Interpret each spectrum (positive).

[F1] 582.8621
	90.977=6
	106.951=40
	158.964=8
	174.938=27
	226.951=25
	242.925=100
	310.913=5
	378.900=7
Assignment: Reads as inorganic or metal-containing ion. Retention 1.1 min.

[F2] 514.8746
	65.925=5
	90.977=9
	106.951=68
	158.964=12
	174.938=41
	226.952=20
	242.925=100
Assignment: Reads as inorganic or metal-containing ion. Retention 1.1 min.

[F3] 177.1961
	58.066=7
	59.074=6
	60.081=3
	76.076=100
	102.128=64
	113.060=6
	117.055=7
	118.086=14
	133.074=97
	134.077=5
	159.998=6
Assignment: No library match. No confident formula. By mass alone: 102.128 C6H16N+, 76.076 C3H10NO+. Retention 1.1 min.

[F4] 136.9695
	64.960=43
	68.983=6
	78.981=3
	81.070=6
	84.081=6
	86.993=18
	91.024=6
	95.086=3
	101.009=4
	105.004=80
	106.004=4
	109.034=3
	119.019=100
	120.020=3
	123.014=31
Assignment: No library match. No confident formula. Retention 1.1 min.

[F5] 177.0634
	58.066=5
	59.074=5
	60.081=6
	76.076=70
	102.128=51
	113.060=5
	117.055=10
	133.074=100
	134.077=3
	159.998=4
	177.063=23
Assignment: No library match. No confident formula. Losses from the precursor: CO2 to 133.074. By mass alone: 117.055 C5H9O3+, 113.060 C6H9O2+, 58.066 C3H8N+. Retention 1.1 min.

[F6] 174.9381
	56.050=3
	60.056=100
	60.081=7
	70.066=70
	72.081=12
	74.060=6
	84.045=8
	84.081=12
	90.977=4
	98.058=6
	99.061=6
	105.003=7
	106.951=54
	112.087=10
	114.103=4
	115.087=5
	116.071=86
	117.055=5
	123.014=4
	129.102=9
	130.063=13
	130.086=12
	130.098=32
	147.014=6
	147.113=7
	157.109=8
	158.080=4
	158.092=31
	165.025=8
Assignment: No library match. No confident formula. Retention 1.1 min.

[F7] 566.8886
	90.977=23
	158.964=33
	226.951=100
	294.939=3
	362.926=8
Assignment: Reads as inorganic or metal-containing ion. Retention 1.1 min.

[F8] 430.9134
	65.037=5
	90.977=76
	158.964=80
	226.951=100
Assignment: Reads as inorganic or metal-containing ion. Retention 1.1 min.

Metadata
Sample origin: Pavona decussata
MS platform: ThermoTM Q-ExactiveTM mass spectrometer
Preparation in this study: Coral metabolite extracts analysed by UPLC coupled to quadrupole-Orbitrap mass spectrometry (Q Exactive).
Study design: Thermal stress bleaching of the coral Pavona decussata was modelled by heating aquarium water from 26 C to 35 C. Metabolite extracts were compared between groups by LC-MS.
Material: coral
Study: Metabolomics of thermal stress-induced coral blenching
